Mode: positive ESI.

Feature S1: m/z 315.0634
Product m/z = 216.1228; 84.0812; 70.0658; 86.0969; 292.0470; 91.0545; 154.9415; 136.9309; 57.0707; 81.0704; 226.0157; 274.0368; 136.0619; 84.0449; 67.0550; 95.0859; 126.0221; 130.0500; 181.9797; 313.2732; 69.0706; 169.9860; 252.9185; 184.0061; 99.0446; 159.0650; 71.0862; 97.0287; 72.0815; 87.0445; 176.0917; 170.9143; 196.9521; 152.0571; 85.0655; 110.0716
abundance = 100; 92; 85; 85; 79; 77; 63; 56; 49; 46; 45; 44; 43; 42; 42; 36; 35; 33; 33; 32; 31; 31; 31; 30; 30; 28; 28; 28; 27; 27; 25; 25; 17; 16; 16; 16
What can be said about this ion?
Small ions: 130.0500 C5H8NO3+, 110.0716 C5H8N3+, 99.0446 C5H7O2+, 97.0287 C5H5O2+, 95.0859 C7H11+, 91.0545 C7H7+, 87.0445 C4H7O2+, 86.0969 C5H12N+, 85.0655 C5H9O+, 84.0812 C5H10N+, 84.0449 C4H6NO+, 81.0704 C6H9+, 72.0815 C4H10N+, 71.0862 C5H11+, 70.0658 C4H8N+, 69.0706 C5H9+, 67.0550 C5H7+, 57.0707 C4H9+. Commonly read as 110.0716 (histidine immonium), 91.0545 (benzyl or tropylium), 86.0969 (leucine or isoleucine immonium), though other structures fit. No formula scored well. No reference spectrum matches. Observed at 43 s.

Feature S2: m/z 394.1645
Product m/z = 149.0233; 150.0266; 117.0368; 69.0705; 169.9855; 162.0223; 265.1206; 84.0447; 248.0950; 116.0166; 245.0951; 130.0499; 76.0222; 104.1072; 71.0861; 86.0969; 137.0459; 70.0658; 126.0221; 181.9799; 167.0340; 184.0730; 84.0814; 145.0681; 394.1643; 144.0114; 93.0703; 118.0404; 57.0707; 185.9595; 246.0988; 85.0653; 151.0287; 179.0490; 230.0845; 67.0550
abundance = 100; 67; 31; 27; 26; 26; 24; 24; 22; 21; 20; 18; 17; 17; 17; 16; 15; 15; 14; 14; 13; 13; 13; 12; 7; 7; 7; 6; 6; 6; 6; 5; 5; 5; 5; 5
ann = C8H5O3+; -; C5H9OS+; C5H9+; -; C5H8NO3S+; -; C4H6NO+; C10H18NO4S+; C4H6NOS+; C10H17N2O3S+; C5H8NO3+; C2H6NS+; C5H14NO+; C5H11+; C5H12N+; -; C4H8N+; C2H8NO3S+; -; C8H7O4+; -; C5H10N+; C7H13OS+; precursor; C5H6NO2S+; C7H9+; -; C4H9+; -; -; C5H9O+; -; -; C10H16NO3S+; C5H7+
Identity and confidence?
Ion formula probably C15H28N3O7S+. Class: Carboxylic acids and derivatives. Confidence 0.69. Observed at 82 s.
Ranked candidates for C15H27N3O7S [M+H]+: 8% NC(CCC(=O)NC(CSCCCCCO)C(=O)NCC(=O)O)C(=O)O; 3% CC(C)(CCO)SCC(NC(=O)CCC(N)C(=O)O)C(=O)NCC(=O)O; 89% not listed

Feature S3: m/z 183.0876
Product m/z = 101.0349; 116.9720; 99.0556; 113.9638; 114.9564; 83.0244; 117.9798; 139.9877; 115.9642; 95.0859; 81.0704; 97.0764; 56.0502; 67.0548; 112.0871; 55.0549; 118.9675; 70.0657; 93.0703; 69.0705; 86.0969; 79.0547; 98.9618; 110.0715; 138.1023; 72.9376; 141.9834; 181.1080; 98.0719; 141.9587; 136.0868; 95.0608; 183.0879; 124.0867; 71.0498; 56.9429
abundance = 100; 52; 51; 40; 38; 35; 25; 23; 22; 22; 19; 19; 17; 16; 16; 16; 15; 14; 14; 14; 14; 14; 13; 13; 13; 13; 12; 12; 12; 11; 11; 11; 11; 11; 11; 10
ann = C3H5N2O2+ loss of C4H6N2; -; C4H7N2O+ loss of C3H4N2O; -; -; C3H3N2O+; -; -; -; -; -; C5H9N2+ loss of C2H2N2O2; C3H6N+; C5H7+; C5H10N3+ loss of C2HNO2; C4H7+; -; C4H8N+; -; C5H9+; -; -; -; C5H8N3+ loss of C2H3NO2; -; -; -; -; C4H8N3+ loss of C3H3NO2; -; -; C5H7N2+ loss of C2H4N2O2; precursor; C6H10N3+ loss of CHNO2; C4H7O+; -
Identity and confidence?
Ion formula probably C7H11N4O2+. The call may need more than this one scan. Confidence 0.69. Observed at 309 s.

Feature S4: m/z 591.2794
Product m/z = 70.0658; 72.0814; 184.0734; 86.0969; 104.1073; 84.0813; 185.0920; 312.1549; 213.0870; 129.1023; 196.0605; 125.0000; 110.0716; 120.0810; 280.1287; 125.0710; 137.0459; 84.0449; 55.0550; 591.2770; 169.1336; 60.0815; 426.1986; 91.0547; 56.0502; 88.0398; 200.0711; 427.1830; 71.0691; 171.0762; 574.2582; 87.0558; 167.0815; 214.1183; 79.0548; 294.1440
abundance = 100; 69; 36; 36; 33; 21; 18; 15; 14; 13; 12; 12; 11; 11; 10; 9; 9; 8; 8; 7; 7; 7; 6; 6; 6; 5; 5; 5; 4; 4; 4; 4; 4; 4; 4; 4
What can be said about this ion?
Small ions: 120.0810 C8H10N+, 110.0716 C5H8N3+, 104.1073 C5H14NO+, 91.0547 C7H7+, 88.0398 C3H6NO2+, 86.0969 C5H12N+, 84.0813 C5H10N+, 84.0449 C4H6NO+, 72.0814 C4H10N+, 70.0658 C4H8N+, 60.0815 C3H10N+, 56.0502 C3H6N+, 55.0550 C4H7+. Commonly read as 104.1073 (choline), 84.0813 (lysine or pipecolate immonium), 70.0658 (proline immonium), though other structures fit. No formula scored well. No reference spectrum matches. Observed at 133 s.

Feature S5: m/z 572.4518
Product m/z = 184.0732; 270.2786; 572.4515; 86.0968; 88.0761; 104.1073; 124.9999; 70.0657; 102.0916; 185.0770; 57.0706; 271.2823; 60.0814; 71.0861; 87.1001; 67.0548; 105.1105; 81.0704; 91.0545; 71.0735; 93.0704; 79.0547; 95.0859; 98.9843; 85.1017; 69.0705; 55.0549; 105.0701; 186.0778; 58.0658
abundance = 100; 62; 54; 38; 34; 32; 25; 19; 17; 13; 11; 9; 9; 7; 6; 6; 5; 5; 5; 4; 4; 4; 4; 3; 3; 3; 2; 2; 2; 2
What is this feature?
Small ions: 104.1073 C5H14NO+, 102.0916 C5H12NO+, 88.0761 C4H10NO+, 86.0968 C5H12N+, 71.0861 C5H11+, 70.0657 C4H8N+, 67.0548 C5H7+, 60.0814 C3H10N+, 57.0706 C4H9+. Commonly read as 104.1073 (choline), 70.0657 (proline immonium), though other structures fit. No formula scored well. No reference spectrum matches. Observed at 203 s.

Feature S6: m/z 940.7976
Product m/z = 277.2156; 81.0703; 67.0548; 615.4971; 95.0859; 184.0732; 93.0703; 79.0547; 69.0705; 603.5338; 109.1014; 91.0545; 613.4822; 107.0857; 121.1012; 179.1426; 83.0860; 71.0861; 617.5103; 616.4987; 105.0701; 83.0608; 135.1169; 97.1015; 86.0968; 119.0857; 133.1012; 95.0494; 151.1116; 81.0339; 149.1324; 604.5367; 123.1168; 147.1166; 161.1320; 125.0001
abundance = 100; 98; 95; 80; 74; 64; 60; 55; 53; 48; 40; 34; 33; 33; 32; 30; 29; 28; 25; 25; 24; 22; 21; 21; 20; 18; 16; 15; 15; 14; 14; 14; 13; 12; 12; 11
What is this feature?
Small ions: 149.1324 C11H17+, 147.1166 C11H15+, 135.1169 C10H15+, 133.1012 C10H13+, 123.1168 C9H15+, 121.1012 C9H13+, 119.0857 C9H11+, 109.1014 C8H13+, 107.0857 C8H11+, 105.0701 C8H9+, 97.1015 C7H13+, 95.0859 C7H11+, 95.0494 C6H7O+, 93.0703 C7H9+, 91.0545 C7H7+, 86.0968 C5H12N+, 83.0860 C6H11+, 83.0608 C4H7N2+, 81.0703 C6H9+, 81.0339 C5H5O+, 79.0547 C6H7+, 71.0861 C5H11+, 69.0705 C5H9+, 67.0548 C5H7+. Commonly read as 91.0545 (benzyl or tropylium), though other structures fit. No formula scored well. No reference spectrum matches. Observed at 325 s.

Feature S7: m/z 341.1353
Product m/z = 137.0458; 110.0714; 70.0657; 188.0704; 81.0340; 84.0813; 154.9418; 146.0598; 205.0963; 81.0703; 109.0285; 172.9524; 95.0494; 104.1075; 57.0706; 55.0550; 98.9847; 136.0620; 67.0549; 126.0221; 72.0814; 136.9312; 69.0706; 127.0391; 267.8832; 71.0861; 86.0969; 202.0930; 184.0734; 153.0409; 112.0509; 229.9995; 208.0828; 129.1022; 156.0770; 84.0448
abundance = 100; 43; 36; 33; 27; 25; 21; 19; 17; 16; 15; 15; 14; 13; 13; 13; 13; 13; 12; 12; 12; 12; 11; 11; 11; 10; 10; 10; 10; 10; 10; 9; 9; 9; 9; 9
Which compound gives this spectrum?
Small ions: 156.0770 C6H10N3O2+, 112.0509 C4H6N3O+, 110.0714 C5H8N3+, 104.1075 C5H14NO+, 95.0494 C6H7O+, 86.0969 C5H12N+, 84.0813 C5H10N+, 84.0448 C4H6NO+, 81.0703 C6H9+, 81.0340 C5H5O+, 72.0814 C4H10N+, 71.0861 C5H11+, 70.0657 C4H8N+, 69.0706 C5H9+, 67.0549 C5H7+, 57.0706 C4H9+, 55.0550 C4H7+. Commonly read as 110.0714 (histidine immonium), 84.0813 (lysine or pipecolate immonium), 70.0657 (proline immonium), though other structures fit. Formula candidates: C16H17N6O3+, score 0.27. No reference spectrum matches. Observed at 42 s.

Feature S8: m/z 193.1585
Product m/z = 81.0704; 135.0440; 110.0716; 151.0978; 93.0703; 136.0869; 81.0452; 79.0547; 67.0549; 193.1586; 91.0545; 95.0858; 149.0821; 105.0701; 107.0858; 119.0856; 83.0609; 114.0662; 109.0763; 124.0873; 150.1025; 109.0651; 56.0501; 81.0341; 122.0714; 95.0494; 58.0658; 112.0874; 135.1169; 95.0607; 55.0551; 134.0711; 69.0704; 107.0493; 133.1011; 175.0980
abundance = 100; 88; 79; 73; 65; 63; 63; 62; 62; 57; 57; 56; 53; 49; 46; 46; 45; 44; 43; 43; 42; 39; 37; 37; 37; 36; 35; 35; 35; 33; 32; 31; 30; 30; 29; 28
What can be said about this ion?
Ion formula C13H21O+; adduct and structure open. A better scan would help confirm this. Observed at 250 s.

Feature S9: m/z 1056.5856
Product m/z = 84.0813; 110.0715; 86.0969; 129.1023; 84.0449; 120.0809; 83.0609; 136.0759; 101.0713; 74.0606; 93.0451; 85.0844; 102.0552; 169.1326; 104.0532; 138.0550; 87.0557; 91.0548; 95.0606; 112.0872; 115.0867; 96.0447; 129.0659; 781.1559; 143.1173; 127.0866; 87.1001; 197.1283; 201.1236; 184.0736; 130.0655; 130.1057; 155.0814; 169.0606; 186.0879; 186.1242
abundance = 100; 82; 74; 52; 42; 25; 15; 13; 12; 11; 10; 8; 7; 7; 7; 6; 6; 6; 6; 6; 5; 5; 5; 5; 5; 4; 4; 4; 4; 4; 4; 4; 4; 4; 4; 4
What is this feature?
Small ions: 129.0659 C5H9N2O2+, 120.0809 C8H10N+, 115.0867 C5H11N2O+, 112.0872 C5H10N3+, 110.0715 C5H8N3+, 102.0552 C4H8NO2+, 101.0713 C4H9N2O+, 96.0447 C5H6NO+, 95.0606 C5H7N2+, 93.0451 C5H5N2+, 91.0548 C7H7+, 87.0557 C3H7N2O+, 86.0969 C5H12N+, 84.0813 C5H10N+, 84.0449 C4H6NO+, 83.0609 C4H7N2+, 74.0606 C3H8NO+. Commonly read as 120.0809 (phenylalanine immonium), 110.0715 (histidine immonium), 84.0813 (lysine or pipecolate immonium), though other structures fit. No formula scored well. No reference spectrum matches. Observed at 360 s.

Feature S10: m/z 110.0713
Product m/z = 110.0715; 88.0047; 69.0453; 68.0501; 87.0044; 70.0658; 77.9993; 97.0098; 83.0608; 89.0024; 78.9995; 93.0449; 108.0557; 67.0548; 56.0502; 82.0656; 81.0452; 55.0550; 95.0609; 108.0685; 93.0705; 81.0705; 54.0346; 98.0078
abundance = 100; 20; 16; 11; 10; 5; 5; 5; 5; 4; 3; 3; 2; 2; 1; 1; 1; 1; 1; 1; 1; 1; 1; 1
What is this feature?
Ion formula C5H8N3+; adduct and structure open. Observed at 225 s.

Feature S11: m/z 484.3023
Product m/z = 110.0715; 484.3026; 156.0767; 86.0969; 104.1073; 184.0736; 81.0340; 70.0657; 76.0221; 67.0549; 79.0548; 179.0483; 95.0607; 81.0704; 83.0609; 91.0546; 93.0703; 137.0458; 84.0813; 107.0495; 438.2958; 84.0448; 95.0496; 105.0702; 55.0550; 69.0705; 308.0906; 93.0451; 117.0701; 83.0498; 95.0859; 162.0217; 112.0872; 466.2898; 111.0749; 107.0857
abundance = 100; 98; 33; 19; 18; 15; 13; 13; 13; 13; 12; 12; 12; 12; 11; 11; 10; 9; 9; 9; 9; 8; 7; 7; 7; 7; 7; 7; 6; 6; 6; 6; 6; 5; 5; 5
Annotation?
Small ions: 156.0767 C6H10N3O2+, 117.0701 C9H9+, 112.0872 C5H10N3+, 110.0715 C5H8N3+, 107.0495 C7H7O+, 105.0702 C8H9+, 104.1073 C5H14NO+, 95.0859 C7H11+, 95.0607 C5H7N2+, 95.0496 C6H7O+, 93.0703 C7H9+, 93.0451 C5H5N2+, 91.0546 C7H7+, 86.0969 C5H12N+, 84.0813 C5H10N+, 84.0448 C4H6NO+, 83.0609 C4H7N2+, 83.0498 C5H7O+, 81.0704 C6H9+, 81.0340 C5H5O+, 79.0548 C6H7+, 70.0657 C4H8N+, 69.0705 C5H9+, 67.0549 C5H7+, 55.0550 C4H7+. Commonly read as 110.0715 (histidine immonium), 104.1073 (choline), though other structures fit. Formula candidates: C24H42N3O7+, score 0.24. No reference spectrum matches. Observed at 142 s.

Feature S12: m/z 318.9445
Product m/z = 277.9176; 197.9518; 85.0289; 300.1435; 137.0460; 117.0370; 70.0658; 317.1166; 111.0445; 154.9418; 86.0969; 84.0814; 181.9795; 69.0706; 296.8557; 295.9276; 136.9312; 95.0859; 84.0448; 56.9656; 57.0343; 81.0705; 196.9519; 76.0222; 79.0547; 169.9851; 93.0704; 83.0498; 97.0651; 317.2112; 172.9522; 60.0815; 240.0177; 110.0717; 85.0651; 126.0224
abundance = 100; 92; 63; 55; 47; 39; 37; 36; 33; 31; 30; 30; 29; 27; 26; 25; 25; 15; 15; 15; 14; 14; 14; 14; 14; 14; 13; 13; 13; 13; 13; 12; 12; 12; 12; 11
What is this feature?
Small ions: 111.0445 C6H7O2+, 110.0717 C5H8N3+, 97.0651 C6H9O+, 95.0859 C7H11+, 93.0704 C7H9+, 86.0969 C5H12N+, 85.0651 C5H9O+, 85.0289 C4H5O2+, 84.0814 C5H10N+, 84.0448 C4H6NO+, 83.0498 C5H7O+, 81.0705 C6H9+, 79.0547 C6H7+, 70.0658 C4H8N+, 69.0706 C5H9+, 60.0815 C3H10N+, 57.0343 C3H5O+. Commonly read as 85.0289 (the acylcarnitine marker), 84.0814 (lysine or pipecolate immonium), 84.0448 (glutamate or glutamine fragment), though other structures fit. No formula scored well. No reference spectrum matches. Observed at 69 s.

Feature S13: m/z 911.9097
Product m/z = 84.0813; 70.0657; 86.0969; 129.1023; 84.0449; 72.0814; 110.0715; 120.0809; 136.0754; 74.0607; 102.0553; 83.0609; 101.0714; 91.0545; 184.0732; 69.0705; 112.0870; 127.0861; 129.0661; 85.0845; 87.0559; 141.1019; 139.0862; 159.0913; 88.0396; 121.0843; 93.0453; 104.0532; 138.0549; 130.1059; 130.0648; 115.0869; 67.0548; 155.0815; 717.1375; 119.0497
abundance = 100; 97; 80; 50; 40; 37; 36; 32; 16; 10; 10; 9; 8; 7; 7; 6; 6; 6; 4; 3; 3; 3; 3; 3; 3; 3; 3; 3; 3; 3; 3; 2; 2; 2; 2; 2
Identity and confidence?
Small ions: 120.0809 C8H10N+, 112.0870 C5H10N3+, 110.0715 C5H8N3+, 102.0553 C4H8NO2+, 101.0714 C4H9N2O+, 91.0545 C7H7+, 86.0969 C5H12N+, 84.0813 C5H10N+, 84.0449 C4H6NO+, 83.0609 C4H7N2+, 74.0607 C3H8NO+, 72.0814 C4H10N+, 70.0657 C4H8N+, 69.0705 C5H9+. Commonly read as 120.0809 (phenylalanine immonium), 110.0715 (histidine immonium), 84.0813 (lysine or pipecolate immonium), though other structures fit. No formula scored well. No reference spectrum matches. Observed at 363 s.

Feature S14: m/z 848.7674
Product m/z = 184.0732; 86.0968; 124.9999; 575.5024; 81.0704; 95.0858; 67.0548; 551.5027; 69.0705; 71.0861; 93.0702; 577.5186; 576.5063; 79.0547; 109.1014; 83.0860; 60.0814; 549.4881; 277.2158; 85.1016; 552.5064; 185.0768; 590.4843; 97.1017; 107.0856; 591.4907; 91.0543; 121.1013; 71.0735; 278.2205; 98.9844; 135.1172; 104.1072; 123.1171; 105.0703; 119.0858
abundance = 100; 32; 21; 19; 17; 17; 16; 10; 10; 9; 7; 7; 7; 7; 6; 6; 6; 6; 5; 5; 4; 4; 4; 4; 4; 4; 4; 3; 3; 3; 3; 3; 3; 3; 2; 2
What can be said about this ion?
Small ions: 109.1014 C8H13+, 95.0858 C7H11+, 93.0702 C7H9+, 86.0968 C5H12N+, 83.0860 C6H11+, 81.0704 C6H9+, 79.0547 C6H7+, 71.0861 C5H11+, 69.0705 C5H9+, 67.0548 C5H7+, 60.0814 C3H10N+. No formula scored well. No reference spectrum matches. Observed at 303 s.

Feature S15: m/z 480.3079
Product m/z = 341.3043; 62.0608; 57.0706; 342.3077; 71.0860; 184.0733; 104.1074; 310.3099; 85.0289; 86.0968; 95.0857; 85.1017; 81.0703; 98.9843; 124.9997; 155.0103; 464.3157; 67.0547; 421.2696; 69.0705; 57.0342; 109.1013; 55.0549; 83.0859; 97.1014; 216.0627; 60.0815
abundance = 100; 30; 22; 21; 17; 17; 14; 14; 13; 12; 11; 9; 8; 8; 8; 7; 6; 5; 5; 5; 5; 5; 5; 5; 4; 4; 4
ann = C21H41O3+; C2H8NO+; C4H9+; -; C5H11+; -; C5H14NO+; C20H40NO+; C4H5O2+; C5H12N+; C7H11+; C6H13+; C6H9+; H4O4P+; C2H6O4P+; C3H8O5P+; -; C5H7+; -; C5H9+; C3H5O+; C8H13+; C4H7+; C6H11+; C7H13+; C5H15NO6P+; C3H10N+
What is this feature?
A weak lead: LPE 18:1, C23H46NO7P, [M+H]+. Confidence 0.57. Observed at 200 s.

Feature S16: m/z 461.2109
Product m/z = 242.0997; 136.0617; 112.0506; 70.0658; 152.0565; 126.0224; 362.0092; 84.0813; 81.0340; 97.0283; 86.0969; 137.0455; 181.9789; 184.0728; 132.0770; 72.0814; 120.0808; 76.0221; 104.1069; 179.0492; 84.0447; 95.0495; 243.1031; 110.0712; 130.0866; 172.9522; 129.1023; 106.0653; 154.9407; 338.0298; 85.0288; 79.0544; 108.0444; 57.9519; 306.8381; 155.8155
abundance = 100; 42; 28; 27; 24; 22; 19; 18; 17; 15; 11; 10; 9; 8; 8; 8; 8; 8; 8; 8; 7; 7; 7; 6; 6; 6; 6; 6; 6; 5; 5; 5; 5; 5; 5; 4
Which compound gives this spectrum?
Formula candidates: C19H30N6NaO6+, score 0.66. The first would be C19H30N6O6 as [M+Na]+. Under C19H30N6NaO6+: peaks explained: 242.0997 C9H17NNaO5+, 179.0492 C13H7O+, 132.0770 C4H10N3O2+, 130.0866 C6H12NO2+, 129.1023 C6H13N2O+, 120.0808 C8H10N+, 112.0506 C4H6N3O+, 110.0712 C5H8N3+, 108.0444 C6H6NO+, 106.0653 C7H8N+, 104.1069 C5H14NO+, 97.0283 C5H5O2+, 95.0495 C6H7O+, 86.0969 C5H12N+, 85.0288 C4H5O2+, 84.0813 C5H10N+, 84.0447 C4H6NO+, 81.0340 C5H5O+, 79.0544 C6H7+, 72.0814 C4H10N+, 70.0658 C4H8N+. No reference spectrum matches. Observed at 40 s.

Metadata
Species: Mus musculus
Acquired on: Q Exactive
Study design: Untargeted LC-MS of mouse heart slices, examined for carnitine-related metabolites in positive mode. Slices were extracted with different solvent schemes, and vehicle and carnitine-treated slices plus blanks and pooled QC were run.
This injection: extract: methanol-water (1:1); latitude and longitude as deposited: 35.19 N, 97.44 W; material: heart slices; method: C8 column, positive mode, Q Exactive
Dataset: Carnitine Heart Slices Positive Mode 452019
